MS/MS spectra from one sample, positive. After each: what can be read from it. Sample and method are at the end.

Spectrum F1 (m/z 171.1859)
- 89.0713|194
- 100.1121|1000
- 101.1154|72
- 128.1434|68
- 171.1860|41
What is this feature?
Likely formula C10H22N2 ([M+H]+, ion C10H23N2+). Retention 6.3 min.

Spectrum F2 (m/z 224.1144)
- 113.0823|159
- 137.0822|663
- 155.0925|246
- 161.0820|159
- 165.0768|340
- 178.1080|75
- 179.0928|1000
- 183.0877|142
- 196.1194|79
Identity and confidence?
Peaks explained: 179.0928 C8H11N4O+, 165.0768 C7H9N4O+, 137.0822 C6H9N4+. Likely formula C9H13N5O2 ([M+H]+, ion C9H14N5O2+). Retention 0.1 min.

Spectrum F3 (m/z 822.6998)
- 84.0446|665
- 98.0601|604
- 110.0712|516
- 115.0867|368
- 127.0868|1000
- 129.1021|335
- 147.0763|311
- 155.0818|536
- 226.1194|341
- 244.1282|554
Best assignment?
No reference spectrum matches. No formula scored well. Small ions: 127.0868 C6H11N2O+, 98.0601 C5H8NO+, 84.0446 C4H6NO+. Commonly read as 84.0446 (glutamate or glutamine fragment), though other structures fit. Retention 9.2 min.

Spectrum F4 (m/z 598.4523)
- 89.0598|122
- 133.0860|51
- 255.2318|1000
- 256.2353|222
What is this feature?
Fragment formulas: 255.2318 C16H31O2+, 133.0860 C6H13O3+, 89.0598 C4H9O2+. Likely CCCCCCCCCCCCCC(=O)OCCOCCOCCOCCOCCOCCOCCOCCO or a close isomer (C30H60O10, [M+NH4]+). Likely class: Fatty Acyls. Retention 0.8 min.
Candidates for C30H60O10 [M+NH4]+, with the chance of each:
CCCCCCCCCCCCCC(=O)OCCOCCOCCOCCOCCOCCOCCOCCO (0.74)
none of these (0.26)

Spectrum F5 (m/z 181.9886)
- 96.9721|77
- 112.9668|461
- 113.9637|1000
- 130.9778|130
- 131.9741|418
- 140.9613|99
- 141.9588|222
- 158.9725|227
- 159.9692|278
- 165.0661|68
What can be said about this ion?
Reads as inorganic or metal-containing ion. Retention 0.6 min.

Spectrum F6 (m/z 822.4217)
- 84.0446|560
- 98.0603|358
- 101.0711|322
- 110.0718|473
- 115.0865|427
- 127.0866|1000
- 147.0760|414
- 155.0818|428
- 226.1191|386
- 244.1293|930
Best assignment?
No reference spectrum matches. No formula scored well. Small ions: 155.0818 C7H11N2O2+, 127.0866 C6H11N2O+, 84.0446 C4H6NO+. Commonly read as 84.0446 (glutamate or glutamine fragment), though other structures fit. Retention 9.3 min.

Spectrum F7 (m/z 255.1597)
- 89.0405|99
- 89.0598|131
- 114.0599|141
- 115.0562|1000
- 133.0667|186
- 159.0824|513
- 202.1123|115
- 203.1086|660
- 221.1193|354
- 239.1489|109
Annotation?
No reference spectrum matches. No formula scored well. Small ions: 89.0598 C4H9O2+. Retention 1.2 min.

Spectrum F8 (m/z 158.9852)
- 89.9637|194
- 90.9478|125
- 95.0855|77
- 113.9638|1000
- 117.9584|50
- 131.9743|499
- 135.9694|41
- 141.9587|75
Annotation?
Reads as inorganic or metal-containing ion. Retention 11.7 min.

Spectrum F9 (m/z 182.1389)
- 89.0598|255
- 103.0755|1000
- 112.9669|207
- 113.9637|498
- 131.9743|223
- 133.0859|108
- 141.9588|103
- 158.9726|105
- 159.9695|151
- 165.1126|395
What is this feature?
[M+NH4]+ of C7H16O4; best candidate, uncertain: Triethylene glycol monomethyl ether, COCCOCCOCCO. Retention 0.8 min.
Candidates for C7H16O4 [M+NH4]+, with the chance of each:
Triethylene glycol monomethyl ether, COCCOCCOCCO (0.52)
none of these (0.48)

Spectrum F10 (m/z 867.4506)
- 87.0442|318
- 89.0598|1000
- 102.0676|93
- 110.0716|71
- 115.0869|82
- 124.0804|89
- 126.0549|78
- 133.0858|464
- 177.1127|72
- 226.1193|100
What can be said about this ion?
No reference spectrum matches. No formula scored well. Small ions: 133.0858 C6H13O3+, 89.0598 C4H9O2+, 87.0442 C4H7O2+. Commonly read as 133.0858 (polyethylene glycol unit), 89.0598 (polyethylene glycol unit), though other structures fit. Retention 8.6 min.

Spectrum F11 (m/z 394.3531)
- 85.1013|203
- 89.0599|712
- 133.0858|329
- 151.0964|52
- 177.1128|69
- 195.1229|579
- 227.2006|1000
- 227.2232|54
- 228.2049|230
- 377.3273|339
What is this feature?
The ion is C21H48NO5+. Retention 0.6 min.

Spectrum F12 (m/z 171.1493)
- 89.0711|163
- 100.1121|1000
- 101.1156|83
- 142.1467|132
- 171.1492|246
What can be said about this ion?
Likely formula C9H18N2O ([M+H]+, ion C9H19N2O+). This scan alone may not settle the call. Retention 5.2 min.
Candidates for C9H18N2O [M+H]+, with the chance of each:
1-Cyclohexyl-3-ethylurea, CCNC(=O)NC1CCCCC1 (0.21)
2-amino-N-cyclohexylpropanamide, CC(N)C(=O)NC1CCCCC1 (0.06)
none of these (0.73)

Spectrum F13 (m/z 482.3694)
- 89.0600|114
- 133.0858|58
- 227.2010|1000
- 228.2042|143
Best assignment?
Likely CCCCCCCCCCCC(=O)OCCOCCOCCOCCOCCOCCO or a close isomer (C24H48O8, [M+NH4]+). Likely class: Fatty Acyls. Retention 0.6 min.
Candidates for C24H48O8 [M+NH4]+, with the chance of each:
CCCCCCCCCCCC(=O)OCCOCCOCCOCCOCCOCCO (0.76)
none of these (0.24)

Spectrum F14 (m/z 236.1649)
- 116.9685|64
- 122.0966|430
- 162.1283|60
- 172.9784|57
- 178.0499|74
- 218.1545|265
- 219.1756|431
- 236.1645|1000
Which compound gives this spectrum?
Main product ions: 218.1545 C14H20NO+, 122.0966 C8H12N+. Likely formula C14H21NO2 ([M+H]+, ion C14H22NO2+). Retention 3.9 min.

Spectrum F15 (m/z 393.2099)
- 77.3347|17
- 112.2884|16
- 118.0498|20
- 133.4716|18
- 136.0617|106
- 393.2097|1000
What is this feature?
The ion is C16H34NaO9+. Another ion of the same compound would help confirm this. Retention 2.9 min.

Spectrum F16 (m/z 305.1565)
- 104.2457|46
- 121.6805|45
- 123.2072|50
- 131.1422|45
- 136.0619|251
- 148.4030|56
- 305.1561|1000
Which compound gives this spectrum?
Best ion formula, uncertain: C12H26NaO7+. Another ion of the same compound would help confirm this. Retention 3.0 min.

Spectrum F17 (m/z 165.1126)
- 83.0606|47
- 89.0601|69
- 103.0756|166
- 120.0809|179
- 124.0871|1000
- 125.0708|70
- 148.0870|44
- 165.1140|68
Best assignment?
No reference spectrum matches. No formula scored well. Small ions: 124.0871 C6H10N3+, 120.0809 C8H10N+, 103.0756 C5H11O2+. Commonly read as 120.0809 (phenylalanine immonium), though other structures fit. Retention 0.8 min.

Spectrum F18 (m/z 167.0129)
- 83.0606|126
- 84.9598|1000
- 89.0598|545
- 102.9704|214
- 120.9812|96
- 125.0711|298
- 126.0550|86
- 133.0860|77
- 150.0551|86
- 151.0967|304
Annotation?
Reads as inorganic or metal-containing ion. This scan alone may not settle the call. Retention 10.0 min.

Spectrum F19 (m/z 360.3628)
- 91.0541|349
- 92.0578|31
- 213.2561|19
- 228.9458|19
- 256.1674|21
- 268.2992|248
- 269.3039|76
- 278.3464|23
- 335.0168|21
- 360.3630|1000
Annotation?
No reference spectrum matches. Ranked ion formulas (unconfirmed): C25H46N+ 0.77. Small ions: 91.0541 C7H7+. Commonly read as 91.0541 (benzyl or tropylium), though other structures fit. Retention 3.4 min.

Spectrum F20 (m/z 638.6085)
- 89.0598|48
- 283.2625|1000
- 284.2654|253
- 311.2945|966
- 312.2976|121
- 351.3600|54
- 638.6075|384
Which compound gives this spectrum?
Best ion formula, uncertain: C40H80NO4+. Retention 3.2 min.

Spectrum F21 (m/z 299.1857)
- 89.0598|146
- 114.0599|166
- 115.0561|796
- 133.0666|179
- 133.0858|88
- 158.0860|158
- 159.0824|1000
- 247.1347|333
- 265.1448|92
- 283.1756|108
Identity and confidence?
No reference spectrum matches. No formula scored well. Small ions: 133.0858 C6H13O3+, 89.0598 C4H9O2+. Retention 1.6 min.

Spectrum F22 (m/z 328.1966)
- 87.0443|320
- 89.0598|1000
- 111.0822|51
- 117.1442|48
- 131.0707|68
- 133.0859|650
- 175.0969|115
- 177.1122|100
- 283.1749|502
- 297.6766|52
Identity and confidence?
[M+NH4]+ of C13H26O8, probably O=COCCOCCOCCOCCOCCOCCO. Likely class: Carboxylic acids and derivatives. Retention 0.8 min.
Candidates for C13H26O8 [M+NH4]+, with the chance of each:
O=COCCOCCOCCOCCOCCOCCO (0.72)
none of these (0.28)

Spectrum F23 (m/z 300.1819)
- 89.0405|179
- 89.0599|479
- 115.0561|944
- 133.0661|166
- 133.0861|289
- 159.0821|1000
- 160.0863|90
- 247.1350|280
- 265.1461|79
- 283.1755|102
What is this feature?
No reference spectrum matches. No formula scored well. Small ions: 133.0861 C6H13O3+, 89.0599 C4H9O2+. Commonly read as 133.0861 (polyethylene glycol unit), 89.0599 (polyethylene glycol unit), though other structures fit. Retention 1.5 min.

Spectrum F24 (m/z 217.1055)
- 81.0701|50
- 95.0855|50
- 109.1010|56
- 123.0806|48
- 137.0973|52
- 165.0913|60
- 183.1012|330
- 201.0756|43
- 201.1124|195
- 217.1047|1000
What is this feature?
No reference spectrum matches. No formula scored well. Small ions: 109.1010 C8H13+, 95.0855 C7H11+, 81.0701 C6H9+. Retention 12.1 min.

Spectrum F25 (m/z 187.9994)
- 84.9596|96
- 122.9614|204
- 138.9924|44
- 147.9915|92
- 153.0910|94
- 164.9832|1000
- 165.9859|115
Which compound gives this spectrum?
Reads as inorganic or metal-containing ion. Retention 9.9 min.

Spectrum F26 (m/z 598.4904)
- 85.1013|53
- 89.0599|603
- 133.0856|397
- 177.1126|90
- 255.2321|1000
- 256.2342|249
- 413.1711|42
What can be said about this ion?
Assigned ions: 255.2321 C16H31O2+, 85.1013 C6H13+. Likely formula C31H64O9 ([M+NH4]+, ion C31H68NO9+). Retention 0.8 min.
Candidates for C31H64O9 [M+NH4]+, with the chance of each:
CCCCCCCCCCCCCCCOCCOCCOCCOCCOCCOCCOCCOCCO (0.39)
CCCCCCCCCCCCOCCOCCOCCOCCOCCOCCOCCOCCOC(C)C (0.04)
none of these (0.57)

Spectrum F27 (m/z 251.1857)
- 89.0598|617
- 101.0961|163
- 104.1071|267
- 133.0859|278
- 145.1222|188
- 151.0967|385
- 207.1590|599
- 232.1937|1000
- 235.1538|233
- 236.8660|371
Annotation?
Likely formula C12H26O5 ([M+H]+, ion C12H27O5+). Likely class: Organooxygen compounds. Retention 12.2 min.

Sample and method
Mass spectrometer: Q Exactive
Preparation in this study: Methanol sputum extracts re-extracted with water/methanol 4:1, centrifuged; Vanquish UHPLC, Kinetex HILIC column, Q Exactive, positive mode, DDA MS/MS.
Sample metadata: method: HILIC positive DDA Q Exactive; run type: pooled QC
Data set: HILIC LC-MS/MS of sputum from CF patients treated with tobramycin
Keywords: Cystic fibrosis, HILIC, Sputum
MassIVE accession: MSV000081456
